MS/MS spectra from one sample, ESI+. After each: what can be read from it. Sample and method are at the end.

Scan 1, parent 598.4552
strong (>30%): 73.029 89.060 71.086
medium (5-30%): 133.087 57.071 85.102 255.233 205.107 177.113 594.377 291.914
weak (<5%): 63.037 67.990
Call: Ion formula probably C30H64NO10+. (p = 0.60). It comes off at 16.0 min.
Peak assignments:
255.233: C16H31O2+
205.107: C9H17O5+
177.113: C8H17O4+
133.087: C6H13O3+
89.060: C4H9O2+
85.102: C6H13+
73.029: C3H5O2+
71.086: C5H11+
57.071: C4H9+
Possible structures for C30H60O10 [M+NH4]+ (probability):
CCCCCCCCCCCCCC(=O)OCCOCCOCCOCCOCCOCCOCCOCCO (0.16)
CCCCCCCCCCCCOCCOCCOCCOCCOCCOCCOCCOCCOC(C)=O (0.03)
other (0.81)

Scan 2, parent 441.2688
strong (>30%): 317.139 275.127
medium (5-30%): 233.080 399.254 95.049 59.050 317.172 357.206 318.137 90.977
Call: Small ions: 95.049 C6H7O+, 59.050 C3H7O+. It comes off at 16.0 min.

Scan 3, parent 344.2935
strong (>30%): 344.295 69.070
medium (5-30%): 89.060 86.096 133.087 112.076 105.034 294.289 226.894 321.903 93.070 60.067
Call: A weak lead: FA 18:4 amide of piperidine, C23H37NO, [M+H]+. This scan alone may not settle the call. (p = 0.63). It comes off at 16.0 min.
Peak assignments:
344.295: C23H38NO+ precursor
112.076: C6H10NO+
105.034: C7H5O+
93.070: C7H9+
86.096: C5H12N+
69.070: C5H9+

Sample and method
Mass spectrometer: Q-Exactive plus
Method: MS1 resolution 17K, TOP4
Dose: concentration level 1
Material: NIH standard mixture
Run type: standard
Project: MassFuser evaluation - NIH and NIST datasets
